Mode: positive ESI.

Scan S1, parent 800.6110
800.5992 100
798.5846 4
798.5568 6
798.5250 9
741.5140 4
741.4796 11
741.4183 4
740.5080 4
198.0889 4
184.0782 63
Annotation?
Tentative composition C45H87NO8P+. A better scan would help confirm this. tR 2.4 min.

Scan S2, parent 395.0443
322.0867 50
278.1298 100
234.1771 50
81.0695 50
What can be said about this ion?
Tentative composition C16H17KN2NaO4S+. Another ion of the same compound would help confirm this. The spectrum may be mixed. tR 2.3 min.

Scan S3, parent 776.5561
635.5744 22 C44H75O2+
635.5035 33
413.3050 33
392.2874 55
392.2763 55
391.2944 22 C21H44O4P+
390.2999 22 C24H40NO3+
390.2805 69
387.2991 33 C22H44O3P+
387.2743 44
386.2628 22
385.2747 100 C25H37O3+
364.2619 22
184.0705 44
Annotation?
Tentative composition C45H79NO7P+. Likely class: Glycerophospholipids. tR 2.3 min.

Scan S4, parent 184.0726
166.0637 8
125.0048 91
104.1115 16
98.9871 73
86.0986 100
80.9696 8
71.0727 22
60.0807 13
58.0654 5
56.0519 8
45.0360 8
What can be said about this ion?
The ion is C5H15NO4P+. A better scan would help confirm this. Much of the strong signal is not assigned to this ion. tR 2.4 min.

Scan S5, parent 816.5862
816.5901 100 C46H84NNaO7P+ precursor
757.5214 5
757.4711 3
506.3381 3
184.0762 54 C12H10NO+
Identity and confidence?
Tentative composition C46H84NNaO7P+. Another ion of the same compound would help confirm this. tR 2.3 min.

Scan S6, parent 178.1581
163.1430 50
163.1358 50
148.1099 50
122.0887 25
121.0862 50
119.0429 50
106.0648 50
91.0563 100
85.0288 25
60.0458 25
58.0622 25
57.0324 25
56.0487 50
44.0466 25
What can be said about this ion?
The ion is C12H20N+. A better scan would help confirm this. Much of the strong signal is not assigned to this ion. The spectrum may be mixed. tR 2.3 min.

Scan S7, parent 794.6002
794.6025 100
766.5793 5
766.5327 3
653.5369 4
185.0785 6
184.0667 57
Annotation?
Tentative composition C46H85NO7P+. tR 2.3 min.

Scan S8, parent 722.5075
722.5010 35
716.6018 35
716.5529 47
598.4705 12
581.4800 12
482.2988 12 C26H45NO5P+
364.2754 24
364.2540 35
359.2507 100
279.2609 12
266.2722 12
184.0763 35 C12H10NO+
107.0788 12
Identity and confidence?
Tentative composition C41H73NO7P+. Likely class: Glycerophospholipids. tR 2.4 min.

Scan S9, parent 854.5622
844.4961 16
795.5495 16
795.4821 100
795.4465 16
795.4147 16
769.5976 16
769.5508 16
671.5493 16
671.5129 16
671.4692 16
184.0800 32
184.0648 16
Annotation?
The ion is C48H82NNaO8P+. Another ion of the same compound would help confirm this. tR 2.3 min.

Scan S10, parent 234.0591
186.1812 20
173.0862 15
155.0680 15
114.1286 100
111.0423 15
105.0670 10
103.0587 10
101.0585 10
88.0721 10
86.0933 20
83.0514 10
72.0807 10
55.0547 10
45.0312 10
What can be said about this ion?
By mass alone: 72.0807 C4H10N+, 55.0547 C4H7+. Formula: undetermined. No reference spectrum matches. The spectrum may be mixed. tR 2.3 min.

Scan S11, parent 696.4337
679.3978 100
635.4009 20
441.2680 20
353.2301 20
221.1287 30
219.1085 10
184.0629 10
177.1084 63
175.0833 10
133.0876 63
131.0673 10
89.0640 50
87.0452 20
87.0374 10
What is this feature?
Tentative composition C30H66NO16+. tR 2.4 min.

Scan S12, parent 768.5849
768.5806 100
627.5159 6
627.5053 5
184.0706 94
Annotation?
The ion is C44H83NO7P+. A better scan would help confirm this. tR 2.4 min.

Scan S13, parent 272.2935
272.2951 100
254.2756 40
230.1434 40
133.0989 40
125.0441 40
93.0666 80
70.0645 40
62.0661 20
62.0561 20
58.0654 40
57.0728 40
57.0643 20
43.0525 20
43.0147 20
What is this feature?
By mass alone: 70.0645 C4H8N+, 58.0654 C3H8N+. Possible markers: 70.0645 (proline immonium). Formula: undetermined. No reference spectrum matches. tR 2.3 min.

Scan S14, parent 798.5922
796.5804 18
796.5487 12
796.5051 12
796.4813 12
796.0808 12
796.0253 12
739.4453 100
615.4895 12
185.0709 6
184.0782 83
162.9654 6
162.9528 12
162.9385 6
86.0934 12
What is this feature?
Tentative composition C45H85NO8P+. A better scan would help confirm this. tR 2.4 min.

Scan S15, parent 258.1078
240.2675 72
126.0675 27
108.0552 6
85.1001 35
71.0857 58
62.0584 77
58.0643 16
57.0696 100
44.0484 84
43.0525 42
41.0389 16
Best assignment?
By mass alone: 85.1001 C6H13+, 71.0857 C5H11+, 58.0643 C3H8N+, 57.0696 C4H9+, 44.0484 C2H6N+, 41.0389 C3H5+. Formula: undetermined. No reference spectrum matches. The spectrum may be mixed. tR 2.3 min.

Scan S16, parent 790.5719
790.5674 100 C44H82NNaO7P+ precursor
731.4958 4 C41H73NaO7P+ (loss of C3H9N)
649.5340 4
184.0705 82
Best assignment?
Tentative composition C44H82NNaO7P+. Likely class: Glycerophospholipids. tR 2.3 min.

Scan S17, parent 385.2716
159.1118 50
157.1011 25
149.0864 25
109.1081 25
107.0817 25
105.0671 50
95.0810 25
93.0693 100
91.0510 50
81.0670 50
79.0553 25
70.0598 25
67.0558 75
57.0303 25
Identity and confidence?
By mass alone: 157.1011 C12H13+, 79.0553 C6H7+. Formula: undetermined. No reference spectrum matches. tR 2.3 min.

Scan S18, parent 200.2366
129.1103 11
98.9717 11
97.0837 11
85.0988 11
72.0462 11
71.0868 33 C5H11+
57.0696 100 C4H9+
43.0562 55
41.0425 22
41.0371 22 C3H5+
Annotation?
The ion is C13H30N+. Likely class: Organonitrogen compounds. A better scan would help confirm this. tR 2.3 min.

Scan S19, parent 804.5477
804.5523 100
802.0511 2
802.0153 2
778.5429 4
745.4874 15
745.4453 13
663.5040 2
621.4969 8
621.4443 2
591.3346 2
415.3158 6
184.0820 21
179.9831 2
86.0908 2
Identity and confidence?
Tentative composition C46H79NO8P+. A better scan would help confirm this. tR 2.4 min.

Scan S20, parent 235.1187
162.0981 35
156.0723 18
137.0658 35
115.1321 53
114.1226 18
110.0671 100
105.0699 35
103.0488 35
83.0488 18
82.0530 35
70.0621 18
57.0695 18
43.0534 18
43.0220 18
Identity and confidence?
By mass alone: 105.0699 C8H9+, 103.0488 C3H7N2O2+, 57.0695 C4H9+, 43.0534 C3H7+. Formula: undetermined. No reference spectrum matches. The spectrum may be mixed. tR 2.3 min.

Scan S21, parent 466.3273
466.3205 100
312.3263 33 C20H42NO+
294.3302 67
294.3158 67 C20H40N+
109.0977 33
104.1056 33 C5H14NO+
Which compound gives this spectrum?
A weak lead: LPE O-18:1, C23H48NO6P, [M+H]+. tR 2.3 min.

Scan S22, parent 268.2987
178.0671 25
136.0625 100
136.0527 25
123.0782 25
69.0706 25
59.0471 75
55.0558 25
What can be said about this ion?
Tentative composition C18H38N+. A better scan would help confirm this. Much of the strong signal is not assigned to this ion. The spectrum may be mixed. tR 2.3 min.

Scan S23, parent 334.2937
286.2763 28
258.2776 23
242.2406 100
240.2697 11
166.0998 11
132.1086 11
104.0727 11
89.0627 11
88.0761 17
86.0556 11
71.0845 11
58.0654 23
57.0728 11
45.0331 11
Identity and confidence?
The ion is C18H40NO4+. A better scan would help confirm this. tR 2.3 min.

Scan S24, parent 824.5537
824.5647 100
822.0004 3
814.6481 7
814.5959 9
765.4749 20 C41H75KO8P+ (loss of C3H9N)
763.0663 1
664.4635 1 C33H72KNO7P+
641.5010 1
641.4796 1
603.5311 1 C39H71O4+
184.0705 3
162.9564 3 C2H5KO4P+
86.1025 1
86.0895 1
Identity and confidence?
Likely the lipid PC 36:2 (C44H84NO8P, [M+K]+). Another ion of the same compound would help confirm this. tR 2.4 min.

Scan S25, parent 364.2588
266.3088 25
266.2836 100 C18H36N+ (loss of H3PO4)
89.0547 25
Best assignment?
Tentative composition C18H39NO4P+. May be an in-source fragment. tR 2.4 min.

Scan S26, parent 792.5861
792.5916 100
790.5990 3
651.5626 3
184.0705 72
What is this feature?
Tentative composition C46H83NO7P+. A better scan would help confirm this. tR 2.3 min.

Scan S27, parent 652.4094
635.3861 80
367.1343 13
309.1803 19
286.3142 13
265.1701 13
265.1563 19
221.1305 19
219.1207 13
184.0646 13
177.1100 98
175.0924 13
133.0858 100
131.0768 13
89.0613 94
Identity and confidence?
[M+NH4]+ of C28H58O15, probably HO-PEG14-OH, OCCOCCOCCOCCOCCOCCOCCOCCOCCOCCOCCOCCOCCOCCO. tR 2.3 min.

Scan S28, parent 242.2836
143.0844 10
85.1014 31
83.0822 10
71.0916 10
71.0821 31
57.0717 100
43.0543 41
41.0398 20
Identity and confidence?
The ion is C16H36N+. A better scan would help confirm this. Much of the strong signal is not assigned to this ion. tR 2.3 min.

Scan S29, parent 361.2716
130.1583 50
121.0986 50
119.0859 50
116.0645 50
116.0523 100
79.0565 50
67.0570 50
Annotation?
Tentative composition C23H37O3+. Much of the strong signal is not assigned to this ion. tR 2.4 min.

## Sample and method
Organism or sample type: Homo sapiens
Instrument: ABI Sciex 6600 TripleTOF
Study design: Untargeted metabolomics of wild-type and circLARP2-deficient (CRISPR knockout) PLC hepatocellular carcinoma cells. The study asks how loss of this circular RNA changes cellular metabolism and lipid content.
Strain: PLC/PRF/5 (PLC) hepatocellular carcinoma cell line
Material: Cultured cells
Genotype: wild type
This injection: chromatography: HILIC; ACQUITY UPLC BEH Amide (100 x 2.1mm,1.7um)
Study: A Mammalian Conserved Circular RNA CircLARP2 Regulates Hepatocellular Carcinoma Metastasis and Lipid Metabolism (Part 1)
